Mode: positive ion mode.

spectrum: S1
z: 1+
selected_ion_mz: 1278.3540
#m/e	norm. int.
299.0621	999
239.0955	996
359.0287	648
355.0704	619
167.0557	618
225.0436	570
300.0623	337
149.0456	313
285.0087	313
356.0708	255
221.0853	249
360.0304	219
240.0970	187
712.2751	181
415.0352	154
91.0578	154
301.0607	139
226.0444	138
Reads as siloxane background ion. RT = 0.9 min

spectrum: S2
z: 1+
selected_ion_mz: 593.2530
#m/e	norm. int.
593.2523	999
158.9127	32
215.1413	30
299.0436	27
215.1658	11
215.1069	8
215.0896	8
Tentative composition C27H47KNaO8S+. Another ion of the same compound would help confirm this. RT = 1.2 min

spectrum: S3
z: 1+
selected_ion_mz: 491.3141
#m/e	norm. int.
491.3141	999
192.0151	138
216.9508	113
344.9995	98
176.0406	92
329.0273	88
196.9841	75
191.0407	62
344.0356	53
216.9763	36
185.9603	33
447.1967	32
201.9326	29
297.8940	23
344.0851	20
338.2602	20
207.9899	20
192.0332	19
Composition C27H48KO5+; not identified further. Another ion of the same compound would help confirm this. RT = 1.2 min

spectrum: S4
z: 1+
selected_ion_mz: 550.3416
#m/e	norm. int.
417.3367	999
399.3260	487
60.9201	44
Composition C27H52NO8S+; not identified further. RT = 1.2 min

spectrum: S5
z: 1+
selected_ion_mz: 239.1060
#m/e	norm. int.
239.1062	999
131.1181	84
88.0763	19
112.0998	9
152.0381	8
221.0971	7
[M+H]+ of C8H18N2O4S, probably 4-(2-Hydroxyethyl)-1-piperazineethanesulfonic acid, O=S(=O)(O)CCN1CCN(CCO)CC1. Likely class: Diazinanes. RT = 1.3 min.
Structure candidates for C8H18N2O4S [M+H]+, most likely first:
- 4-(2-Hydroxyethyl)-1-piperazineethanesulfonic acid, O=S(=O)(O)CCN1CCN(CCO)CC1 84%
- 1-[4-(2-hydroxyethyl)piperazin-1-yl]ethanesulfonic acid, CC(N1CCN(CCO)CC1)S(=O)(=O)O 3%
- not listed 13%

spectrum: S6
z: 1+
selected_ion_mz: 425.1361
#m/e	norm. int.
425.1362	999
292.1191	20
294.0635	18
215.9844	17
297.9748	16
Composition C22H26KO6+; not identified further. Another ion of the same compound would help confirm this. RT = 1.3 min

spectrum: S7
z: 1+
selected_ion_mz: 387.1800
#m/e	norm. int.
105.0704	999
Tentatively Cc1ccc(C2OC3COC(c4ccc(C)cc4)OC3C(C(O)CO)O2)cc1 or a related isomer (C22H26O6, [M+H]+). RT = 1.3 min.
Structure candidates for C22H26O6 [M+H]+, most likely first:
- Cc1ccc(C2OC3COC(c4ccc(C)cc4)OC3C(C(O)CO)O2)cc1 39%
- Cc1ccccc1C1OC2COC(c3ccccc3C)OC2C(C(O)CO)O1 3%
- not listed 58%

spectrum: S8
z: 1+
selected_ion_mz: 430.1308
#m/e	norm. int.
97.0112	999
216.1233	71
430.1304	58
Not annotated. RT = 1.3 min

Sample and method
Sample origin: Danio rerio
Acquired on: Thermo Q Exactive HF-X Orbitrap
Preparation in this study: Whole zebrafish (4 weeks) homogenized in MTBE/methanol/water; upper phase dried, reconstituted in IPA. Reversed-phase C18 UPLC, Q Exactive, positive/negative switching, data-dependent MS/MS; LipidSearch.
Material: muscle
Time: 4 weeks
Genotype: wild type
Method: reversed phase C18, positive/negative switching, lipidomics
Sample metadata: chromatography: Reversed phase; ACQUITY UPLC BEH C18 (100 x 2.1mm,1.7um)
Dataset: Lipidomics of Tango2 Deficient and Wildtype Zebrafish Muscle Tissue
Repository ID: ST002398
